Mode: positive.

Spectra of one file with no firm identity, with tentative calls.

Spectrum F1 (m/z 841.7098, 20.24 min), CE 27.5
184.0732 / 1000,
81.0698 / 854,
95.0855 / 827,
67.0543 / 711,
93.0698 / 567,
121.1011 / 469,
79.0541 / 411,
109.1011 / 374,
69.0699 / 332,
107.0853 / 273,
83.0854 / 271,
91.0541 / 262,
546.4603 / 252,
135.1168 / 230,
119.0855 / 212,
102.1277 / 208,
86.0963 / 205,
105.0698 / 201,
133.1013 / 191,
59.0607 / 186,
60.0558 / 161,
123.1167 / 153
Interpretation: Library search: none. No confident formula. By mass alone: 135.1168 C10H15+, 133.1013 C10H13+, 119.0855 C9H11+, 109.1011 C8H13+, 107.0853 C8H11+, 105.0698 C8H9+, 102.1277 C6H16N+, 95.0855 C7H11+, 93.0698 C7H9+, 91.0541 C7H7+, 86.0963 C5H12N+, 83.0854 C6H11+, 81.0698 C6H9+, 79.0541 C6H7+, 69.0699 C5H9+, 67.0543 C5H7+, 59.0607 C2H7N2+.

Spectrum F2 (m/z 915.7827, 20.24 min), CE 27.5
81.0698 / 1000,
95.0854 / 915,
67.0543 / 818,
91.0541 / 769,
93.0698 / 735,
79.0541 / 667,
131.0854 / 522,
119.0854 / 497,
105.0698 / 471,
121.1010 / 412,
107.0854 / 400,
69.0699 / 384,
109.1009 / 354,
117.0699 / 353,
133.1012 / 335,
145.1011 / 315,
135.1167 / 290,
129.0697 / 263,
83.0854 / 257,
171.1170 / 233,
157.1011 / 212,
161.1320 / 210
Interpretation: Best ion formula, uncertain: C57H104NO7+.

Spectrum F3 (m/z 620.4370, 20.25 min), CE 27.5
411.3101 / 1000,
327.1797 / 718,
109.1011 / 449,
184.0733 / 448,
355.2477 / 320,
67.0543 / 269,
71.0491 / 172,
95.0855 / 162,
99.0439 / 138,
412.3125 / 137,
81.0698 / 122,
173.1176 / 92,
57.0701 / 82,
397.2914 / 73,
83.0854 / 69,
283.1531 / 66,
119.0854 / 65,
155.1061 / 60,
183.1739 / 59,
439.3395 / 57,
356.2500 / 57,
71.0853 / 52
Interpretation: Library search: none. No confident formula. By mass alone: 155.1061 C9H15O2+, 119.0854 C9H11+, 109.1011 C8H13+, 99.0439 C5H7O2+, 95.0855 C7H11+, 83.0854 C6H11+, 81.0698 C6H9+, 71.0853 C5H11+, 71.0491 C4H7O+, 67.0543 C5H7+, 57.0701 C4H9+.

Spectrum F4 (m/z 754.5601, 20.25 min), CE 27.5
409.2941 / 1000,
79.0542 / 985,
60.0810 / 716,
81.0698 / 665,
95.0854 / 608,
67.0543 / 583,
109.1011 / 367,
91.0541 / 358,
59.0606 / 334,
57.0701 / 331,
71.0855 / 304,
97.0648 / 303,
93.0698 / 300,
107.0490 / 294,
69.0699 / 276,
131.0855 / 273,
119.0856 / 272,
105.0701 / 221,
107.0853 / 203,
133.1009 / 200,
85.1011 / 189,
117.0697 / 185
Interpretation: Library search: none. Ranked ion formulas (unconfirmed): C46H76NO7+ (score 0.70, explains 95%). The first would be C46H75NO7 as [M+H]+. Under C46H76NO7+: peaks explained: 409.2941 C24H41O5+, 133.1009 C10H13+, 131.0855 C10H11+, 119.0856 C9H11+, 117.0697 C9H9+, 109.1011 C8H13+, 107.0853 C8H11+, 107.0490 C7H7O+, 105.0701 C8H9+, 97.0648 C6H9O+, 95.0854 C7H11+, 93.0698 C7H9+, 91.0541 C7H7+, 85.1011 C6H13+, 81.0698 C6H9+, 79.0542 C6H7+, 71.0855 C5H11+, 69.0699 C5H9+, 67.0543 C5H7+, 60.0810 C3H10N+, 57.0701 C4H9+.

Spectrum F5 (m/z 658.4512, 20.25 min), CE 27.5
109.1011 / 1000 C8H13+,
411.3101 / 803 C24H43O5+,
67.0543 / 731 C5H7+,
81.0698 / 524 C6H9+,
95.0854 / 511 C7H11+,
407.2418 / 418,
57.0701 / 302 C4H9+,
451.3414 / 272 C27H47O5+,
412.3137 / 268,
91.0541 / 266 C7H7+,
93.0698 / 263 C7H9+,
441.3469 / 239,
83.0854 / 238 C6H11+,
71.0856 / 219 C5H11+,
79.0542 / 211 C6H7+,
395.2790 / 191 C23H39O5+,
133.1009 / 184 C10H13+,
95.0491 / 165 C6H7O+,
117.0698 / 164 C9H9+,
413.3157 / 163,
119.0855 / 160 C9H11+,
440.3430 / 159
Interpretation: Best ion formula, uncertain: C35H64NO10+.

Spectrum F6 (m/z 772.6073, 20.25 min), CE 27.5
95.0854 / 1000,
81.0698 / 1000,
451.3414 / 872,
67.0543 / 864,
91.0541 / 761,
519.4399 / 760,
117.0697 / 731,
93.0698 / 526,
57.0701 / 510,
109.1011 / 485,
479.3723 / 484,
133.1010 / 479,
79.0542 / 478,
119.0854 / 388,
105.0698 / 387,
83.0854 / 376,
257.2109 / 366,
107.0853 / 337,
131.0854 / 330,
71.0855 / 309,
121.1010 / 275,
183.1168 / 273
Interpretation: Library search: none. No confident formula. By mass alone: 133.1010 C10H13+, 131.0854 C10H11+, 119.0854 C9H11+, 117.0697 C9H9+, 109.1011 C8H13+, 107.0853 C8H11+, 105.0698 C8H9+, 95.0854 C7H11+, 93.0698 C7H9+, 91.0541 C7H7+, 83.0854 C6H11+, 81.0698 C6H9+, 79.0542 C6H7+, 71.0855 C5H11+, 67.0543 C5H7+, 57.0701 C4H9+.

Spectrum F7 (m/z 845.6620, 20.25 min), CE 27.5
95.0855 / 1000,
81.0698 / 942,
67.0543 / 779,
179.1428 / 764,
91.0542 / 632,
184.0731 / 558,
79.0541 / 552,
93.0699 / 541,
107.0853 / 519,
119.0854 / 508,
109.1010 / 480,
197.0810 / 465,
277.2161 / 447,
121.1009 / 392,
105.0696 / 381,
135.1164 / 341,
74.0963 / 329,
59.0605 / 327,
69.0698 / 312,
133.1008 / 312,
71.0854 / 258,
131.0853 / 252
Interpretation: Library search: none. No confident formula. By mass alone: 135.1164 C10H15+, 133.1008 C10H13+, 131.0853 C10H11+, 119.0854 C9H11+, 109.1010 C8H13+, 107.0853 C8H11+, 105.0696 C8H9+, 95.0855 C7H11+, 93.0699 C7H9+, 91.0542 C7H7+, 81.0698 C6H9+, 79.0541 C6H7+, 74.0963 C4H12N+, 71.0854 C5H11+, 69.0698 C5H9+, 67.0543 C5H7+, 59.0605 C2H7N2+.

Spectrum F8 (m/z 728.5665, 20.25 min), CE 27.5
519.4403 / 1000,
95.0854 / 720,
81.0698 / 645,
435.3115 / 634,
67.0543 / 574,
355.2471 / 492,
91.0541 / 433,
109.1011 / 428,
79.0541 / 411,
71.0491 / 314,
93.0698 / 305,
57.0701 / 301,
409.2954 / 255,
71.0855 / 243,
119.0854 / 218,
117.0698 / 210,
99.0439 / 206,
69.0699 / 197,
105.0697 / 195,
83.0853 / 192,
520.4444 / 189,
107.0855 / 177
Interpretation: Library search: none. Ranked ion formulas (unconfirmed): C41H78NO9+ (score 0.89, explains 93%). The first would be C41H77NO9 as [M+H]+. Under C41H78NO9+: fragment formulas: 519.4403 C33H59O4+, 409.2954 C24H41O5+, 355.2471 C20H35O5+, 119.0854 C9H11+, 117.0698 C9H9+, 109.1011 C8H13+, 107.0855 C8H11+, 105.0697 C8H9+, 99.0439 C5H7O2+, 95.0854 C7H11+, 93.0698 C7H9+, 91.0541 C7H7+, 83.0853 C6H11+, 81.0698 C6H9+, 79.0541 C6H7+, 71.0855 C5H11+, 71.0491 C4H7O+, 69.0699 C5H9+, 67.0543 C5H7+, 57.0701 C4H9+.
